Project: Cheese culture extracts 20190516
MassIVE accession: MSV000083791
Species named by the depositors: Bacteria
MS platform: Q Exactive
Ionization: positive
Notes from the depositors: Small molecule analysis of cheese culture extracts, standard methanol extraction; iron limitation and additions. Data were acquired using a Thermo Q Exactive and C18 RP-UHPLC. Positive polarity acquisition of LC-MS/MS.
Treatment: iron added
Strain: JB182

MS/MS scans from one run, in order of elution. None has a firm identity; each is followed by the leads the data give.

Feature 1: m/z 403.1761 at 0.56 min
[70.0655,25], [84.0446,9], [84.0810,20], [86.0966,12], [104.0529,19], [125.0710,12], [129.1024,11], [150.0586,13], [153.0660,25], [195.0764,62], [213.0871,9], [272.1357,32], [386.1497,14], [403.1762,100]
Precursor loses NH3 to 386.1497. Ranked ion formulas (unconfirmed): C15H27N6O5S+ 0.73. If right, neutral C15H26N6O5S, [M+H]+. If C15H27N6O5S+: fragment formulas: 386.1497 C15H24N5O5S+, 272.1357 C10H18N5O4+, 213.0871 C9H13N2O4+, 195.0764 C9H11N2O3+, 153.0660 C7H9N2O2+, 150.0586 C5H12NO2S+, 129.1024 C6H13N2O+, 125.0710 C6H9N2O+, 104.0529 C4H10NS+, 86.0966 C5H12N+, 84.0810 C5H10N+, 84.0446 C4H6NO+, 70.0655 C4H8N+. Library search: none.

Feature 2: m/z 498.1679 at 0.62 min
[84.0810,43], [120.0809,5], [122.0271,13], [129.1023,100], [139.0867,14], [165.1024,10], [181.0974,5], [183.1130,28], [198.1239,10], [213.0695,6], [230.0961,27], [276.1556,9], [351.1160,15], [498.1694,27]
By mass alone: 165.1024 C9H13N2O+, 139.0867 C7H11N2O+, 129.1023 C6H13N2O+, 120.0809 C8H10N+, 84.0810 C5H10N+. Possible markers: 84.0810 (lysine or pipecolate immonium). No confident formula. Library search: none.

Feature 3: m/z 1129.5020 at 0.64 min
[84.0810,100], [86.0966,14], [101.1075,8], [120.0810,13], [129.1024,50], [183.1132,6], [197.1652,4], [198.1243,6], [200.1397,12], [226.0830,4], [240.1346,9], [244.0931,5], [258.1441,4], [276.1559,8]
By mass alone: 129.1024 C6H13N2O+, 120.0810 C8H10N+, 101.1075 C5H13N2+, 86.0966 C5H12N+, 84.0810 C5H10N+. Possible markers: 84.0810 (lysine or pipecolate immonium). No confident formula. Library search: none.
